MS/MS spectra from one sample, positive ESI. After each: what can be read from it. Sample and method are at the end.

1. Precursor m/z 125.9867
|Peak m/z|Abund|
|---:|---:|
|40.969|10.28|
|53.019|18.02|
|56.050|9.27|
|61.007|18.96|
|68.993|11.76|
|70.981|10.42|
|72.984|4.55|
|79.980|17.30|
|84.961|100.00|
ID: Likely inorganic or metal-containing ion. This scan alone may not settle the call. Confidence 0.67. RT 142 s.

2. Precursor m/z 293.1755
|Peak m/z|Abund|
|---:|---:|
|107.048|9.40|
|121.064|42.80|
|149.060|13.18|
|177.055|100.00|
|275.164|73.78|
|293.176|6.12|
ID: C17H25O4+; most likely C17H24O4 as [M+H]+. No structure assigned. Confidence 0.90. RT 149 s.
Peak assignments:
107.048 C7H7O+
121.064 C8H9O+
149.060 C9H9O2+
177.055 C10H9O3+
275.164 C17H23O3+
293.176 C17H25O4+ (precursor)
Possible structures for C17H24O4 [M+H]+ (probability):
4-(4-heptoxyphenyl)-4-oxobutanoic acid, CCCCCCCOc1ccc(C(=O)CCC(=O)O)cc1 (0.23)
5-hydroxy-1-(4-hydroxy-3-methoxyphenyl)dec-1-en-3-one, CCCCCC(O)CC(=O)C=Cc1ccc(O)c(OC)c1 (0.09)
3-(4-heptoxy-3-methoxyphenyl)prop-2-enoic acid, CCCCCCCOc1ccc(C=CC(=O)O)cc1OC (0.03)
not listed (0.65)

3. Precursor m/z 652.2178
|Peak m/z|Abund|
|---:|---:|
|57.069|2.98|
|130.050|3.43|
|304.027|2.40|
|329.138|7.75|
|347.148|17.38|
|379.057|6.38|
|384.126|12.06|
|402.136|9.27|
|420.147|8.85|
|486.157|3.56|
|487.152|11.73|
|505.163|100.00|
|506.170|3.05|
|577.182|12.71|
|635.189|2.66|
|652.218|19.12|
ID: Candidate ion formulas, none certain: C37H34NO10+ 0.50; C30H38NO15+ 0.35; C32H34N3O12+ 0.09. Under C37H34NO10+: fragments: 577.182 C35H29O8+, 505.163 C32H25O6+, 487.152 C32H23O5+, 420.147 C24H22NO6+, 347.148 C19H23O6+, 329.138 C19H21O5+. Mass differences fit C2H5NO2 to 577.182. RT 150 s.

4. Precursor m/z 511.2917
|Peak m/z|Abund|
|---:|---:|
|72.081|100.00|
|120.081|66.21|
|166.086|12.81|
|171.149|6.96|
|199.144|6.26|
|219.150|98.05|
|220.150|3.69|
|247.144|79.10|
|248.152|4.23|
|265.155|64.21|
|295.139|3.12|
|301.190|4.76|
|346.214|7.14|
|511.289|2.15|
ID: [M+H]+ of C28H38N4O5; probably Bilaid A, CC(C)C(NC(=O)C(N)Cc1ccccc1)C(=O)NC(C(=O)NC(Cc1ccccc1)C(=O)O)C(C)C or a near isomer. Confidence 0.72. RT 151 s.
Peak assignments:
72.081 C4H10N+
120.081 C8H10N+
166.086 C9H12NO2+
171.149 C9H19N2O+
199.144 C10H19N2O2+
219.150 C13H19N2O+
247.144 C14H19N2O2+
301.190 C18H25N2O2+
511.289 C28H39N4O5+ (precursor)
Possible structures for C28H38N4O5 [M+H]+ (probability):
Bilaid A, CC(C)C(NC(=O)C(N)Cc1ccccc1)C(=O)NC(C(=O)NC(Cc1ccccc1)C(=O)O)C(C)C (0.72)
not listed (0.28)

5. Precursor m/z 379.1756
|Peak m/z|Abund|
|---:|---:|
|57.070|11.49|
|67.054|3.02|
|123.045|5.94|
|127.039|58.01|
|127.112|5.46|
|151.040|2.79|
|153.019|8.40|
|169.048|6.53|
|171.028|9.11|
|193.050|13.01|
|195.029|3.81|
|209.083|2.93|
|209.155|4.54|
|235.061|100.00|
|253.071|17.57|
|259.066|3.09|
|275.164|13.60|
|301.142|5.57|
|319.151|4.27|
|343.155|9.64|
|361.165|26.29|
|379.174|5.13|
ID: Ion formula probably C20H27O7+. Confidence 0.54. RT 151 s.
Peak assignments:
57.070 C4H9+
123.045 C7H7O2+
127.039 C6H7O3+
127.112 C8H15O+
153.019 C7H5O4+
169.048 C8H9O4+
171.028 C7H7O5+
193.050 C10H9O4+
209.155 C13H21O2+
235.061 C12H11O5+
253.071 C12H13O6+
275.164 C17H23O3+
301.142 C18H21O4+
319.151 C18H23O5+
343.155 C20H23O5+
361.165 C20H25O6+
379.174 C20H27O7+ (precursor)

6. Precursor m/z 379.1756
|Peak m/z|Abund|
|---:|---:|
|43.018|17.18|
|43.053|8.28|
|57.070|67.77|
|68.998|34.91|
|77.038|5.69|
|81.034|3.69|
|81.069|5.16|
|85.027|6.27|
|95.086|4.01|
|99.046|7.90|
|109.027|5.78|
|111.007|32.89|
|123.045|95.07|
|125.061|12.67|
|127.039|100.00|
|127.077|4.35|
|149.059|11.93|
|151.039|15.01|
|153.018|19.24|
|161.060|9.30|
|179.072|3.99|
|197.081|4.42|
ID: Ion formula probably C20H27O7+. This ion alone may not settle the call. Confidence 0.70. RT 151 s.
Peak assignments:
43.018 C2H3O+
43.053 C3H7+
57.070 C4H9+
68.998 C3HO2+
77.038 C6H5+
81.069 C6H9+
85.027 C4H5O2+
95.086 C7H11+
109.027 C6H5O2+
111.007 C5H3O3+
123.045 C7H7O2+
125.061 C7H9O2+
127.039 C6H7O3+
149.059 C9H9O2+
151.039 C8H7O3+
153.018 C7H5O4+
161.060 C10H9O2+
197.081 C10H13O4+

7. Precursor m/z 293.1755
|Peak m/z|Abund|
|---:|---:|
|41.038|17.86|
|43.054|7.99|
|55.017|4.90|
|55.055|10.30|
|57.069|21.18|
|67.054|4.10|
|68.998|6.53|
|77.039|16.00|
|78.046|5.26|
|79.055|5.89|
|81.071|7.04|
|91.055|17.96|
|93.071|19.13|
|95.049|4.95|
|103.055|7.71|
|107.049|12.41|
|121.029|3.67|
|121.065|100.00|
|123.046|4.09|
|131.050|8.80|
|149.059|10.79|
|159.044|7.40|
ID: Ion formula probably C17H25O4+. Confidence 0.60. RT 152 s.
Peak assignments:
41.038 C3H5+
43.054 C3H7+
55.017 C3H3O+
55.055 C4H7+
57.069 C4H9+
67.054 C5H7+
68.998 C3HO2+
77.039 C6H5+
79.055 C6H7+
81.071 C6H9+
91.055 C7H7+
93.071 C7H9+
95.049 C6H7O+
103.055 C8H7+
107.049 C7H7O+
121.065 C8H9O+
131.050 C9H7O+
149.059 C9H9O2+
159.044 C10H7O2+
Possible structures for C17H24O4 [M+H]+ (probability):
1-[2,4-dihydroxy-6-(2-oxopropyl)phenyl]octan-1-one, CCCCCCCC(=O)c1c(O)cc(O)cc1CC(C)=O (0.46)
not listed (0.54)

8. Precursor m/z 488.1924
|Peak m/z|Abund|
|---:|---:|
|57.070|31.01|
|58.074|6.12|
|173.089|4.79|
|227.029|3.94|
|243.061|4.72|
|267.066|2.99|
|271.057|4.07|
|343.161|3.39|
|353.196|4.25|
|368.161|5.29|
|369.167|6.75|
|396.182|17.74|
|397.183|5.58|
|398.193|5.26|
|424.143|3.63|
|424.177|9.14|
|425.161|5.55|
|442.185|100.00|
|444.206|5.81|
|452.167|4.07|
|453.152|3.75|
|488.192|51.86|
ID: Mass differences fit CH2O2 to 442.185. Fragments with one fitting formula: 57.070 C4H9+. RT 153 s.

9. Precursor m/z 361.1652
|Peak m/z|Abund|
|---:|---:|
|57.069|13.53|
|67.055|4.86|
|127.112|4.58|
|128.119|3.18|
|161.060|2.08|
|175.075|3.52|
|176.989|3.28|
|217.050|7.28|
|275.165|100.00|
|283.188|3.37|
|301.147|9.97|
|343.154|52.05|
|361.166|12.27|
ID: Candidate ion formulas, none certain: C17H29O6S+ 0.16. Mass differences fit H2O to 343.154, C3H2O3 to 275.165. Fragments with one fitting formula: 57.069 C4H9+. RT 154 s.

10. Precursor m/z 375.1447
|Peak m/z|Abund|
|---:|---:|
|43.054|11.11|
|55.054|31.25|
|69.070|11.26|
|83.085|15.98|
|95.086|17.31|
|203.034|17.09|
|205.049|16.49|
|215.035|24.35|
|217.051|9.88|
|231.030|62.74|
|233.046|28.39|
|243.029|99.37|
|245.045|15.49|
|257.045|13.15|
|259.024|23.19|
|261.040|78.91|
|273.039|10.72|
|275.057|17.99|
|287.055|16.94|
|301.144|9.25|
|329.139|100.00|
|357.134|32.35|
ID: C20H23O7+; most likely C20H22O7 as [M+H]+. No structure assigned. Confidence 0.90. RT 155 s.
Peak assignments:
43.054 C3H7+
55.054 C4H7+
69.070 C5H9+
83.085 C6H11+
95.086 C7H11+
203.034 C11H7O4+
205.049 C11H9O4+
215.035 C12H7O4+
217.051 C12H9O4+
231.030 C12H7O5+
233.046 C12H9O5+
243.029 C13H7O5+
245.045 C13H9O5+
257.045 C14H9O5+
259.024 C13H7O6+
261.040 C13H9O6+
273.039 C14H9O6+
275.057 C14H11O6+
287.055 C15H11O6+
301.144 C18H21O4+
329.139 C19H21O5+
357.134 C20H21O6+

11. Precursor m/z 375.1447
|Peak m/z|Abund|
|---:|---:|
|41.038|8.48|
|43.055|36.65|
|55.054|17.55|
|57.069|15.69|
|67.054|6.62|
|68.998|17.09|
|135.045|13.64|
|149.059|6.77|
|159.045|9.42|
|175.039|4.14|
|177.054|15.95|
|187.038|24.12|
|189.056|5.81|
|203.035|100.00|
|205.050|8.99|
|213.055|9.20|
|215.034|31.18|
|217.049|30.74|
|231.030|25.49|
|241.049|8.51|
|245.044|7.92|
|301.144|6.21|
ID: Likely metal adduct ion. Confidence 0.52. RT 155 s.

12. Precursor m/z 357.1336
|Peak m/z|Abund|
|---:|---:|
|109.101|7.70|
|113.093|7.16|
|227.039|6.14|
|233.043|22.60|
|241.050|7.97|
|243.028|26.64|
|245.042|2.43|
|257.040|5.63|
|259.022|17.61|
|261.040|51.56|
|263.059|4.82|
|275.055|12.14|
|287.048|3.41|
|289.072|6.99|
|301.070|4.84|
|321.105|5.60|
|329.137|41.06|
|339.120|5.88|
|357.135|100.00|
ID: Ion formula probably C20H21O6+. This scan alone may not settle the call. Confidence 0.73. RT 155 s.
Peak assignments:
109.101 C8H13+
233.043 C12H9O5+
241.050 C14H9O4+
243.028 C13H7O5+
245.042 C13H9O5+
259.022 C13H7O6+
261.040 C13H9O6+
275.055 C14H11O6+
289.072 C15H13O6+
301.070 C16H13O6+
329.137 C19H21O5+
339.120 C20H19O5+
357.135 C20H21O6+ (precursor)
Possible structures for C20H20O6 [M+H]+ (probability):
Kimcuongin, COc1ccc2ccc(=O)oc2c1C(=O)C(OC(=O)C=C(C)C)=C(C)C (0.10)
not listed (0.90)

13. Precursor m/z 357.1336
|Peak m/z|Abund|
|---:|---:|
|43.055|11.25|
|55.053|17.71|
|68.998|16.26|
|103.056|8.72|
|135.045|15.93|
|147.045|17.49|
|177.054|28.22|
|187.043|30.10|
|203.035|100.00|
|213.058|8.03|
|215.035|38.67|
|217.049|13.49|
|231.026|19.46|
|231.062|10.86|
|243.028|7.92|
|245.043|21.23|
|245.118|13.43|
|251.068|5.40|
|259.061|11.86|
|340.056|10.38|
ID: Ion formula probably C20H21O6+. Confidence 0.79. RT 155 s.
Peak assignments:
43.055 C3H7+
55.053 C4H7+
68.998 C3HO2+
103.056 C8H7+
135.045 C8H7O2+
147.045 C9H7O2+
177.054 C10H9O3+
203.035 C11H7O4+
215.035 C12H7O4+
217.049 C12H9O4+
231.026 C12H7O5+
231.062 C13H11O4+
243.028 C13H7O5+
245.043 C13H9O5+
245.118 C15H17O3+
251.068 C16H11O3+
259.061 C14H11O5+
Possible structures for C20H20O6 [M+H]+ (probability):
Kimcuongin, COc1ccc2ccc(=O)oc2c1C(=O)C(OC(=O)C=C(C)C)=C(C)C (0.13)
not listed (0.87)

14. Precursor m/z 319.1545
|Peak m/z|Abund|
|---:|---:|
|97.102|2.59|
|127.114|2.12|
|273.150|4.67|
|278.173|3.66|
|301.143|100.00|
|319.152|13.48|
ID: Ion formula probably C18H23O5+. Confidence 0.68. RT 155 s.
Peak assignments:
273.150 C17H21O3+
301.143 C18H21O4+
319.152 C18H23O5+ (precursor)
Possible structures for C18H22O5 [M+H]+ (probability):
Zearalenone, CC1CCCC(=O)CCCC=Cc2cc(O)cc(O)c2C(=O)O1 (0.11)
Laurycolactone A, CC1=CC(=O)C2(C)C1CC(=O)C1(C)C3C(=O)OC(C3C)C(O)C21 (0.07)
not listed (0.82)

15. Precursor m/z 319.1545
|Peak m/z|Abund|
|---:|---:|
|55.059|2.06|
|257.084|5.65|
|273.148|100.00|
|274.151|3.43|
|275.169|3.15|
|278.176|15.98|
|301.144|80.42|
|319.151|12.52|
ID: Ion formula probably C18H23O5+. Confidence 0.68. RT 155 s.
Peak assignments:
273.148 C17H21O3+
301.144 C18H21O4+
319.151 C18H23O5+ (precursor)
Possible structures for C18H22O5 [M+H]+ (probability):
Zearalenone, CC1CCCC(=O)CCCC=Cc2cc(O)cc(O)c2C(=O)O1 (0.11)
Laurycolactone A, CC1=CC(=O)C2(C)C1CC(=O)C1(C)C3C(=O)OC(C3C)C(O)C21 (0.07)
not listed (0.82)

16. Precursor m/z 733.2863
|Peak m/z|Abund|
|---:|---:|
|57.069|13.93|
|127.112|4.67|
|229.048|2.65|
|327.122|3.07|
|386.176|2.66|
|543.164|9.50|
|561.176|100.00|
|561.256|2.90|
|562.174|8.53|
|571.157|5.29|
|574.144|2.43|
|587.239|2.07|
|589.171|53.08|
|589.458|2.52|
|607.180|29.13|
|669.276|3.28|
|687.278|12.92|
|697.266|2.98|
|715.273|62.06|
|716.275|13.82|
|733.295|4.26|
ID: Candidate ion formulas, none certain: C37H46FO14+ 0.53. Top candidate: [M+H]+ of C37H45FO14. Under C37H46FO14+: fragment formulas: 715.273 C37H44FO13+, 687.278 C36H44FO12+, 607.180 C29H32FO13+, 589.171 C29H30FO12+, 571.157 C29H28FO11+, 561.176 C28H30FO11+, 127.112 C8H15O+, 57.069 C4H9+. Mass differences fit H2O to 715.273, CH2O2 to 687.278. RT 156 s.

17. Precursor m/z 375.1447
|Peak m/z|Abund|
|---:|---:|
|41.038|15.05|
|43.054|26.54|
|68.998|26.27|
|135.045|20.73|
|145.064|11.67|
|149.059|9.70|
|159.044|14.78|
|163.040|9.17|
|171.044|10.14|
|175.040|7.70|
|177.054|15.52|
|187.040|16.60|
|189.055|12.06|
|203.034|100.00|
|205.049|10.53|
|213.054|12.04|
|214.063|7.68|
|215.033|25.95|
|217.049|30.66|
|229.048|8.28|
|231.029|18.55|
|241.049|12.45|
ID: Likely metal adduct ion. Confidence 0.52. RT 157 s.

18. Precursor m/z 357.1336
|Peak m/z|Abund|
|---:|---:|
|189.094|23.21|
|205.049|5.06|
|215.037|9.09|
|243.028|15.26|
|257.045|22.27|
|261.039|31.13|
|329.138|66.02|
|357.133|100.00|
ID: Ion formula probably C20H21O6+. This scan alone may not settle the call. Confidence 0.75. RT 157 s.
Peak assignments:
205.049 C11H9O4+
243.028 C13H7O5+
257.045 C14H9O5+
261.039 C13H9O6+
329.138 C19H21O5+
357.133 C20H21O6+ (precursor)
Possible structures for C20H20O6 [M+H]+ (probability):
Kimcuongin, COc1ccc2ccc(=O)oc2c1C(=O)C(OC(=O)C=C(C)C)=C(C)C (0.10)
not listed (0.90)

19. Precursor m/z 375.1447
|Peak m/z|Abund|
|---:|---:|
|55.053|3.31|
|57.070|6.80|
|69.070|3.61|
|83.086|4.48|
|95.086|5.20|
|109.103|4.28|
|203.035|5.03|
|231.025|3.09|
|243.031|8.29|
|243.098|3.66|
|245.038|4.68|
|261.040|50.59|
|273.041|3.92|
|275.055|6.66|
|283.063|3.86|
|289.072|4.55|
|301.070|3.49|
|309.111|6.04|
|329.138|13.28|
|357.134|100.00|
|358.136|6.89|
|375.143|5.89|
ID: Ion formula probably C20H23O7+. Confidence 0.50. RT 158 s.
Peak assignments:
57.070 C4H9+
83.086 C6H11+
95.086 C7H11+
203.035 C11H7O4+
243.031 C13H7O5+
261.040 C13H9O6+
275.055 C14H11O6+
289.072 C15H13O6+
309.111 C19H17O4+
329.138 C19H21O5+
357.134 C20H21O6+
375.143 C20H23O7+ (precursor)

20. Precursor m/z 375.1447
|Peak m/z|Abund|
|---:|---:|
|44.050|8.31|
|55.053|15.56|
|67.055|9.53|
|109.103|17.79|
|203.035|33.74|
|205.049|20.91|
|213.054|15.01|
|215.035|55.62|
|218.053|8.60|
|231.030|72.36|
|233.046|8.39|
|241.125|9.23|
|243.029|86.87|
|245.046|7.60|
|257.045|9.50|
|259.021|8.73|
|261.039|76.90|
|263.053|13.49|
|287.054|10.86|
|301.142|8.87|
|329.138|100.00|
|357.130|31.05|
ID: C20H23O7+; most likely C20H22O7 as [M+H]+. No structure assigned. Confidence 0.88. RT 158 s.
Peak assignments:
55.053 C4H7+
67.055 C5H7+
203.035 C11H7O4+
205.049 C11H9O4+
213.054 C13H9O3+
215.035 C12H7O4+
231.030 C12H7O5+
233.046 C12H9O5+
243.029 C13H7O5+
245.046 C13H9O5+
257.045 C14H9O5+
259.021 C13H7O6+
261.039 C13H9O6+
263.053 C13H11O6+
287.054 C15H11O6+
301.142 C18H21O4+
329.138 C19H21O5+
357.130 C20H21O6+

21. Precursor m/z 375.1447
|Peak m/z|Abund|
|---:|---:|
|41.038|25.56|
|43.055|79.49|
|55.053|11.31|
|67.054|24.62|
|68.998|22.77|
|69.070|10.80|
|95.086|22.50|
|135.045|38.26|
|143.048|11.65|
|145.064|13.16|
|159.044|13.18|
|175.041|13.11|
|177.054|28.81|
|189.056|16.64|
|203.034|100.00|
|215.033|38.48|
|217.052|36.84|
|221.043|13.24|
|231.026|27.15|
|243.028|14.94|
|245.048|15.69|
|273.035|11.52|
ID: Likely metal adduct ion. Confidence 0.52. RT 158 s.

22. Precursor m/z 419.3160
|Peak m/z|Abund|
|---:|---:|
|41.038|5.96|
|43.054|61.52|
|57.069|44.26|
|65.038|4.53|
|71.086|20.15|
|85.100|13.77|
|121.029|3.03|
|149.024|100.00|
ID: [M+H]+ of C26H42O4; probably Diisononyl phthalate, CC(C)CCCCCCOC(=O)c1ccccc1C(=O)OCCCCCCC(C)C or a near isomer. Confidence 0.71. RT 162 s.
Peak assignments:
41.038 C3H5+
43.054 C3H7+
57.069 C4H9+
65.038 C5H5+
71.086 C5H11+
85.100 C6H13+
149.024 C8H5O3+
Possible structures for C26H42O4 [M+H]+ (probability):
Diisononyl phthalate, CC(C)CCCCCCOC(=O)c1ccccc1C(=O)OCCCCCCC(C)C (0.71)
Bis(3,5,5-trimethylhexyl) phthalate, CC(CCOC(=O)c1ccccc1C(=O)OCCC(C)CC(C)(C)C)CC(C)(C)C (0.08)
not listed (0.21)

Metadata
Source: Penicillium phoeniceum
Instrument: 6545 Q-TOF LC/MS
Preparation in this study: Cultures grown 11 days at 25 C, extracted with methanol or diluted in acetonitrile, analysed by LC-MS on an Agilent 6545 Q-TOF.
This injection: strain: DTO 259-B9; extract: diluted in acetonitrile; medium: CY30; time: 11 days; genotype: wild type
Data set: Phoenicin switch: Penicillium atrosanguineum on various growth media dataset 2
